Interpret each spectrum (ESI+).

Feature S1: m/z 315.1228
105.035[0.505] = C7H5O+ benzoyl|149.061[1.000] = C9H9O2+ (piece *CCOC(=O)c1ccccc1)|150.064[0.192]|250.941[0.049]
Interpretation: [M+H]+ of C18H18O5, probably Diethylene glycol dibenzoate, O=C(OCCOCCOC(=O)c1ccccc1)c1ccccc1. Confidence 0.84. RT = 498 s.
Structure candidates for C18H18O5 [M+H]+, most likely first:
Diethylene glycol dibenzoate, O=C(OCCOCCOC(=O)c1ccccc1)c1ccccc1 (84%)
not listed (16%)

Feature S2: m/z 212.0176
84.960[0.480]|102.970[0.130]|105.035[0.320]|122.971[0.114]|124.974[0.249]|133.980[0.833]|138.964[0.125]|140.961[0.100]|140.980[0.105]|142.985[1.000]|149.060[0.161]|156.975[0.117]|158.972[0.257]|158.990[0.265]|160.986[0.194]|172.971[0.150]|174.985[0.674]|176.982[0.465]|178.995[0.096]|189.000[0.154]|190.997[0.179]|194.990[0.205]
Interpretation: Mass differences fit NH3 to 194.990, H2O + NH3 to 176.982. Formula: undetermined. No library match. RT = 20 s

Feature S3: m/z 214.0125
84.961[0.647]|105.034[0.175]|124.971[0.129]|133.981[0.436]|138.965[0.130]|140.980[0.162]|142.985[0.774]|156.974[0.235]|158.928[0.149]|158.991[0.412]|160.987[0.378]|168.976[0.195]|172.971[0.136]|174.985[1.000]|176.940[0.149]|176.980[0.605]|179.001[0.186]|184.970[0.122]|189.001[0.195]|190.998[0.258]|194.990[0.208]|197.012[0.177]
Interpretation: Reads as inorganic or metal-containing ion. Confidence 0.80. RT = 18 s

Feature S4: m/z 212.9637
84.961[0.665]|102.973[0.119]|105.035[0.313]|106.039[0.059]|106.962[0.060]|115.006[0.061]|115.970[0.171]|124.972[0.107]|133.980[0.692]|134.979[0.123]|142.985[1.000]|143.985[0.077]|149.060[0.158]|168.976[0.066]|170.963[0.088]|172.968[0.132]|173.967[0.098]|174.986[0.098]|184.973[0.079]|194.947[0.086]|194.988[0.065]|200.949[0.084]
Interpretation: Reads as inorganic or metal-containing ion. Confidence 0.80. RT = 61 s

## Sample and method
Mass spectrometer: impact
Sample metadata: run type: blank; method: C18 RP-UHPLC, positive mode, Bruker Maxis Impact
Data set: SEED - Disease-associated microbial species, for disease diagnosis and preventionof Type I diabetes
